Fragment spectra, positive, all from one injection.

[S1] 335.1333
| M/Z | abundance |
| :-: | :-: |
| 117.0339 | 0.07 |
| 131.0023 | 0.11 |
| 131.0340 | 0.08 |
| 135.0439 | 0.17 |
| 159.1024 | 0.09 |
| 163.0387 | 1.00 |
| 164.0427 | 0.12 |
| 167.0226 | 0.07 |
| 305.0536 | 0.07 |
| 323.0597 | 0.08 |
No annotation. RT 2.1 min.

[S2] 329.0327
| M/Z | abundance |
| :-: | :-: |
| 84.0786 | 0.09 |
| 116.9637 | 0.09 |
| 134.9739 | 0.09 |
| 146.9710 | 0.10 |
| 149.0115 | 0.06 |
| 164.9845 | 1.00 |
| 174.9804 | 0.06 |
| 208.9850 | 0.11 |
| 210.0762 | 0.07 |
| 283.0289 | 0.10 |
Likely inorganic or metal-containing ion. RT 1.0 min.

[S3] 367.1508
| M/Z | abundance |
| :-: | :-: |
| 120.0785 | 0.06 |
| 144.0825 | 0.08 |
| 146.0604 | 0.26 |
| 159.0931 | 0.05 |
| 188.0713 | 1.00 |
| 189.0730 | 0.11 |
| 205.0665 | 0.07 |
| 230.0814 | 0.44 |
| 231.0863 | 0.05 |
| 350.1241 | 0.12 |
Ion formula C17H23N2O7+; adduct and structure open. RT 0.5 min.

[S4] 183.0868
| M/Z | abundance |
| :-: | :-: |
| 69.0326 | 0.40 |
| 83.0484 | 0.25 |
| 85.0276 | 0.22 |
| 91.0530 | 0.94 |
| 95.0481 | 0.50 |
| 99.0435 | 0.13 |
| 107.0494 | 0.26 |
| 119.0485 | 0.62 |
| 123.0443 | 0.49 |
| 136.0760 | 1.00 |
Ion formula C6H15O6+; adduct and structure open. Some main peaks are unassigned, so the spectrum may be mixed. RT 0.3 min.

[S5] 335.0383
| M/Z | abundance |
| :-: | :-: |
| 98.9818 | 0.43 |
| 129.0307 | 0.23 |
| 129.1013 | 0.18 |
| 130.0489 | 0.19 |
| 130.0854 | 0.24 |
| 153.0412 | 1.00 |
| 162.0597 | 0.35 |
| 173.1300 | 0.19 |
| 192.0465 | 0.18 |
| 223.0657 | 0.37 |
Fragments with one fitting formula: 130.0489 C5H8NO3+. RT 0.4 min.

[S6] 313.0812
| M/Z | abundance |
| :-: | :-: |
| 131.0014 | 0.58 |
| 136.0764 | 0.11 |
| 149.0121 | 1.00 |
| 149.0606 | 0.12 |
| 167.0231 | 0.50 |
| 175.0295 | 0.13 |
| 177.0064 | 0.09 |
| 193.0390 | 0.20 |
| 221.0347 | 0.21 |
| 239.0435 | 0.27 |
Likely metal adduct ion. RT 1.7 min.

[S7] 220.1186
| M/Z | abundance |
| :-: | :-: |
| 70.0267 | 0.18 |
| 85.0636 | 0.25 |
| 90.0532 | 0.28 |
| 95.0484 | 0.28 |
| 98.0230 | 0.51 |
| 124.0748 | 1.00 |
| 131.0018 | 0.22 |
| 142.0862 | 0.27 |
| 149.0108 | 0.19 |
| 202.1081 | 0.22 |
[M+H]+ of C9H17NO5; best candidate, uncertain: pantothenic acid, CC(C)(CO)C(O)C(=O)NCCC(=O)O. This scan alone may not settle the call. RT 0.6 min.
Possible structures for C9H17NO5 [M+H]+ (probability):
  pantothenic acid, CC(C)(CO)C(O)C(=O)NCCC(=O)O (61%)
  3-[(3,5-dihydroxy-3-methylpentanoyl)amino]propanoic acid, CC(O)(CCO)CC(=O)NCCC(=O)O (8%)
  3-[(2,4-dihydroxy-4-methylpentanoyl)amino]propanoic acid, CC(C)(O)CC(O)C(=O)NCCC(=O)O (4%)
  3-[(2,5-dihydroxy-4-methylpentanoyl)amino]propanoic acid, CC(CO)CC(O)C(=O)NCCC(=O)O (4%)
  something else (23%)
Peaks:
  142.0862 C7H12NO2+
  124.0748 C7H10NO+
  98.0230 C4H4NO2+
  95.0484 C6H7O+

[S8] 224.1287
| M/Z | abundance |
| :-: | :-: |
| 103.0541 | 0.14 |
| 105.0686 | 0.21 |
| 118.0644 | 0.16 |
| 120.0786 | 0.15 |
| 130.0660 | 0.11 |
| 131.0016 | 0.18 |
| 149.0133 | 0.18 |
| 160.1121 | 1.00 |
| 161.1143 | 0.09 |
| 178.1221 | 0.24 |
Ion formula probably C12H18NO3+. This spectrum alone may not be enough to confirm it. RT 0.8 min.
Peaks:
  178.1221 C11H16NO+
  160.1121 C11H14N+
  118.0644 C8H8N+
  103.0541 C8H7+

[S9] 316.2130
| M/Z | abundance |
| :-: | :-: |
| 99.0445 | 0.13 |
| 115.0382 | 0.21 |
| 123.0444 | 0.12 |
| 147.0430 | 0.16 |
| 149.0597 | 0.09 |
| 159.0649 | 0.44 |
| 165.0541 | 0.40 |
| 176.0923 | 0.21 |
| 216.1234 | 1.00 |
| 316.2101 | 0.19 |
Likely formula C16H29NO5 ([M+H]+, ion C16H30NO5+). RT 1.5 min.
Possible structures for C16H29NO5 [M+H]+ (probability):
  COC(=O)CCC(=O)OCCN1C(C)(C)CC(O)CC1(C)C (44%)
  C=C(CC(=O)OC)OOCCN1C(C)(C)CC(O)CC1(C)C (19%)
  something else (37%)
Peaks:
  316.2101 C16H30NO5+ precursor
  216.1234 C10H18NO4+
  176.0923 C7H14NO4+
  165.0541 C9H9O3+
  159.0649 C7H11O4+
  149.0597 C9H9O2+
  147.0430 C9H7O2+
  123.0444 C7H7O2+
  115.0382 C5H7O3+
  99.0445 C5H7O2+

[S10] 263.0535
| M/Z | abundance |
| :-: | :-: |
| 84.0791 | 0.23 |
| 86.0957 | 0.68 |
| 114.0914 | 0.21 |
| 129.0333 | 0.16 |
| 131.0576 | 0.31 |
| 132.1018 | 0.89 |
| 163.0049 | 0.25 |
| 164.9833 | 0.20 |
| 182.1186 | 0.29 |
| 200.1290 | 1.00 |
Fragments with one fitting formula: 114.0914 C6H12NO+, 86.0957 C5H12N+. RT 0.4 min.

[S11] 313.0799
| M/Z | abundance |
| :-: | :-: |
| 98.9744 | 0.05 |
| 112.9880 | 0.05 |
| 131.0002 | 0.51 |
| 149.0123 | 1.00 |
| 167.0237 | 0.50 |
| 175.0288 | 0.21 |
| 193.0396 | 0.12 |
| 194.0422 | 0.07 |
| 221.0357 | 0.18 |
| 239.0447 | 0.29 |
Likely metal adduct ion. RT 0.2 min.

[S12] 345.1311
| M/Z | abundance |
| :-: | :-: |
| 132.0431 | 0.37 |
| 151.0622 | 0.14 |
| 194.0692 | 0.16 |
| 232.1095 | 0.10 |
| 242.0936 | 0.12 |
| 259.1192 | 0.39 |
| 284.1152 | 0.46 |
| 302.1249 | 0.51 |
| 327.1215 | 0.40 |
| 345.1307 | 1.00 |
Losses from the precursor: HNCO to 302.1249. RT 0.9 min.

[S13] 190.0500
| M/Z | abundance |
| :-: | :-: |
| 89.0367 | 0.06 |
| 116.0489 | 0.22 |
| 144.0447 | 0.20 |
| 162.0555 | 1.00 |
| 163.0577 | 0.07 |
Ion formula probably C10H8NO3+. This spectrum alone may not be enough to confirm it. RT 1.3 min.
Possible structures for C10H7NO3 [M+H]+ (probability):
  Kynurenic acid, O=C(O)c1cc(=O)c2ccccc2[nH]1 (46%)
  8-hydroxy-2-quinolinecarboxylic acid, O=C(O)c1ccc2cccc(O)c2n1 (3%)
  something else (51%)
Peaks:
  162.0555 C9H8NO2+
  144.0447 C9H6NO+
  116.0489 C8H6N+

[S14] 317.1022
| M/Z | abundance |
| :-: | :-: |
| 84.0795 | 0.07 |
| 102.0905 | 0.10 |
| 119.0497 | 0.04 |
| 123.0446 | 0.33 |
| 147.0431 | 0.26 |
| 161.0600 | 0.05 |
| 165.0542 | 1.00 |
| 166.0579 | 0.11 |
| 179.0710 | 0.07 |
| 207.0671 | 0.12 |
Likely formula C17H16O6 ([M+H]+, ion C17H17O6+). This scan alone may not settle the call. RT 2.4 min.
Peaks:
  165.0542 C9H9O3+
  161.0600 C10H9O2+
  147.0431 C9H7O2+
  123.0446 C7H7O2+
  119.0497 C8H7O+

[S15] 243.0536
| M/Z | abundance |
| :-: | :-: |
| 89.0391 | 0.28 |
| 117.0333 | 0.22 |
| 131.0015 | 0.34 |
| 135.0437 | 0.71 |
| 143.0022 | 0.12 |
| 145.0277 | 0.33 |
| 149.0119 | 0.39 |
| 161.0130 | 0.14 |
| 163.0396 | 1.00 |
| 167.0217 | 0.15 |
Probably not a sample metabolite as such: calcium adduct ion, CaC7H13N3O4+. RT 2.0 min.

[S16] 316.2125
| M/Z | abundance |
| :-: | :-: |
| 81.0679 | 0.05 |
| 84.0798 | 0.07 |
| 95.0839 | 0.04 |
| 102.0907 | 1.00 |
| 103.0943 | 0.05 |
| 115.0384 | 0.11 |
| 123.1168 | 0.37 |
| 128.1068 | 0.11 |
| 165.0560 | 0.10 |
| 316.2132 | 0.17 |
Likely formula C16H29NO5 ([M+H]+, ion C16H30NO5+). Likely class: Fatty Acyls. RT 2.3 min.
Possible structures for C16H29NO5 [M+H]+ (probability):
  COC(=O)CCC(=O)OCCN1C(C)(C)CC(O)CC1(C)C (11%)
  CC1(C)CC(OC(=O)CCCC(=O)O)CC(C)(C)N1CCO (in silico) (3%)
  COC(=O)CCC(=O)OC1CC(C)(C)N(CCO)C(C)(C)C1 (in silico) (3%)
  something else (83%)
Peaks:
  316.2132 C16H30NO5+ precursor
  128.1068 C7H14NO+
  123.1168 C9H15+
  115.0384 C5H7O3+
  102.0907 C5H12NO+
  84.0798 C5H10N+

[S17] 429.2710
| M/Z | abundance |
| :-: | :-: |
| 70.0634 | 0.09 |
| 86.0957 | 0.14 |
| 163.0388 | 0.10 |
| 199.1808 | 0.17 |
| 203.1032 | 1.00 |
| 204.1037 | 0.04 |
Likely formula C20H36N4O6 ([M+H]+, ion C20H37N4O6+). RT 2.3 min.

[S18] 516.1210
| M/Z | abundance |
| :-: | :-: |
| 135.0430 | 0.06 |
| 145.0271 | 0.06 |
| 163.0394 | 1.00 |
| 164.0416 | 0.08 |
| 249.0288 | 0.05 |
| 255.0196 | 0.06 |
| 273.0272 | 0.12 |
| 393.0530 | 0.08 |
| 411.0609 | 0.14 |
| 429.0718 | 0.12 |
Ranked ion formulas (unconfirmed): C25H21F3N3O4S+ 0.35. RT 2.2 min.

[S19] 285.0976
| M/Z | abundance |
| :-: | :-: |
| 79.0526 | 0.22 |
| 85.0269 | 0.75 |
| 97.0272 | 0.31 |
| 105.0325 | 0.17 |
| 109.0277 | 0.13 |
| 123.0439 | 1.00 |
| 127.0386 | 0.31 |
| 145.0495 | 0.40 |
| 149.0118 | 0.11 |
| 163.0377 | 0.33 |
Ion formula probably C13H17O7+. This ion alone may not settle the call. RT 2.2 min.
Peaks:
  163.0377 C9H7O3+
  145.0495 C6H9O4+
  127.0386 C6H7O3+
  123.0439 C7H7O2+
  109.0277 C6H5O2+
  105.0325 C7H5O+
  97.0272 C5H5O2+

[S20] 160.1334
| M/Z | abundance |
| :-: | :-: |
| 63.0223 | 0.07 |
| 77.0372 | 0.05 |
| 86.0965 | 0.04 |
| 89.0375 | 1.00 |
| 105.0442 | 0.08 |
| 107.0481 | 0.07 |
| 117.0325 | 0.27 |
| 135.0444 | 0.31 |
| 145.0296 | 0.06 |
Ion formula probably C8H18NO2+. Some main peaks are unassigned, so the spectrum may be mixed. RT 2.1 min.

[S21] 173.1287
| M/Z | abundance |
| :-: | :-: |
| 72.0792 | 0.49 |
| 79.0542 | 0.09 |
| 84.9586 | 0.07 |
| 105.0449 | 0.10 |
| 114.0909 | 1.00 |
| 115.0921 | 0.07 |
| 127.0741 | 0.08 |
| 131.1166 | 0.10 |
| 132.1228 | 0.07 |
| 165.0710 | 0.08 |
[M+H]+ of C8H16N2O2, probably N-(4-acetamidobutyl)acetamide, CC(=O)NCCCCNC(C)=O. This scan alone may not settle the call. RT 0.5 min.
Possible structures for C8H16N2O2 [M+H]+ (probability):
  N-(4-acetamidobutyl)acetamide, CC(=O)NCCCCNC(C)=O (73%)
  something else (27%)
Peaks:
  131.1166 C6H15N2O+
  114.0909 C6H12NO+ (*CCCCNC(C)=O)
  79.0542 C6H7+

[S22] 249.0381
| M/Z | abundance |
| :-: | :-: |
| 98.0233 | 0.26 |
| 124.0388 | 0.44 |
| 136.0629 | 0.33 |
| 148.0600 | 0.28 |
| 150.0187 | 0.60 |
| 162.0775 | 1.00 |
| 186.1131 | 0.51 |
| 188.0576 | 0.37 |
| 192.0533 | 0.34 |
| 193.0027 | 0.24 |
Fragments with one fitting formula: 98.0233 C4H4NO2+. RT 0.3 min.

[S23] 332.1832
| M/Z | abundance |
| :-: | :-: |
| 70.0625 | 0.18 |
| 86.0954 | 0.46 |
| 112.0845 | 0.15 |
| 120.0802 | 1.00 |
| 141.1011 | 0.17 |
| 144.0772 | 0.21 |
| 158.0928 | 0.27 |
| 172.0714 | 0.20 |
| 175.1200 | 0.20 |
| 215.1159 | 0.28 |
Fragments with one fitting formula: 172.0714 C6H10N3O3+, 120.0802 C8H10N+. RT 2.4 min.

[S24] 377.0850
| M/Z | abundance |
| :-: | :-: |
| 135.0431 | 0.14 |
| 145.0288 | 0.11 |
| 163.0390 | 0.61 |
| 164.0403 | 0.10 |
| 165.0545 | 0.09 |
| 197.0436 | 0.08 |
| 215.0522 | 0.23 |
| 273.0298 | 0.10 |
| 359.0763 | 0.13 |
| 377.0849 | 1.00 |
[M+Na]+ of C16H18O9; best candidate, uncertain: Chlorogenic Acid, O=C(C=Cc1ccc(O)c(O)c1)OC1CC(O)(C(=O)O)CC(O)C1O. RT 2.0 min.
Possible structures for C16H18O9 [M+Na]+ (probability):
  Chlorogenic Acid, O=C(C=Cc1ccc(O)c(O)c1)OC1CC(O)(C(=O)O)CC(O)C1O (55%)
  Cryptochlorogenic acid, O=C(C=Cc1ccc(O)c(O)c1)OC1C(O)CC(O)(C(=O)O)CC1O (13%)
  1-Caffeoylquinic acid, O=C(C=Cc1ccc(O)c(O)c1)OC1(C(=O)O)CC(O)C(O)C(O)C1 (5%)
  something else (27%)
Peaks:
  377.0849 C16H18NaO9+ precursor
  215.0522 C7H12NaO6+
  197.0436 C9H9O5+
  165.0545 C9H9O3+
  163.0390 C9H7O3+
  145.0288 C9H5O2+
  135.0431 C8H7O2+

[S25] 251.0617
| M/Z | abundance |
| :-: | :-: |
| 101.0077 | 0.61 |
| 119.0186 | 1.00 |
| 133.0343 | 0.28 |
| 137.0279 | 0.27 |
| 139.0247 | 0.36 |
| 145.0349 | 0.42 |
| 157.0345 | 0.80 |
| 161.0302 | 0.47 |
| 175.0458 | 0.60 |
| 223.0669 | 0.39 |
Losses from the precursor: CO to 223.0669, C5H8O4 to 119.0186. RT 0.2 min.

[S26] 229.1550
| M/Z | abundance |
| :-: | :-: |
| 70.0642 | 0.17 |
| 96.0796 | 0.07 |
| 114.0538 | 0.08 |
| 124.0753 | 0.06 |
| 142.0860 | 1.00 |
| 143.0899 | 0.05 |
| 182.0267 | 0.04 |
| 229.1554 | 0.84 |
[M]+ of C11H21N2O3; best candidate, uncertain: Tmap, CC(C(=O)N1CCCC1C(=O)[O-])[N+](C)(C)C. RT 0.4 min.
Possible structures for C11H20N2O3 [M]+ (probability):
  Tmap, CC(C(=O)N1CCCC1C(=O)[O-])[N+](C)(C)C (66%)
  something else (34%)
Peaks:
  229.1554 C11H21N2O3+ precursor
  142.0860 C7H12NO2+
  124.0753 C7H10NO+
  114.0538 C5H8NO2+
  96.0796 C6H10N+
  70.0642 C4H8N+

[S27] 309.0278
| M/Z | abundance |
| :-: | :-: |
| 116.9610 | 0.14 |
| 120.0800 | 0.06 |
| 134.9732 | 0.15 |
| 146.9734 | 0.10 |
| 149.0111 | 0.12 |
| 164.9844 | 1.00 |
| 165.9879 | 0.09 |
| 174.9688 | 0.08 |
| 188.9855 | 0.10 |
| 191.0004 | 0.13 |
Likely metal adduct ion. RT 0.7 min.

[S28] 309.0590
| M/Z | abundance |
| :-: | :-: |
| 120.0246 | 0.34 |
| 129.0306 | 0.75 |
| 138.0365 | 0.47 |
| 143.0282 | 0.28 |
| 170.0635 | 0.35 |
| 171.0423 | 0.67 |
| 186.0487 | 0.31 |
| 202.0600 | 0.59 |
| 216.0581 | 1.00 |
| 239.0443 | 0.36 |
Not annotated. RT 0.3 min.

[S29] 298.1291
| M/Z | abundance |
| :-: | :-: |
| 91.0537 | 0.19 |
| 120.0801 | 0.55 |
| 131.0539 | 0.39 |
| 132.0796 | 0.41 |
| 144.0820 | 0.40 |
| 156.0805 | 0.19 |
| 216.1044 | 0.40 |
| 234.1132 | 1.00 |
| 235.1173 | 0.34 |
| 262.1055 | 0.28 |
Ion formula probably C14H20NO6+. This ion alone may not settle the call. RT 0.6 min.

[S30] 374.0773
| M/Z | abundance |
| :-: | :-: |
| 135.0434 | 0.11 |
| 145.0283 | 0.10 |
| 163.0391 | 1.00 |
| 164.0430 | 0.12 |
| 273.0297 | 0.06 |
Ranked ion formulas (unconfirmed): C15H15F3N3O3S+ 0.73. If right, neutral C15H14F3N3O3S, [M+H]+. RT 2.0 min.

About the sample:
Sample origin: Malus domestica
Acquired on: maXis
Material: apple cider
Method: maXis Impact HD, C18, positive
Strain: Newtown Pippin
Extract: ethanol-water (9:1)
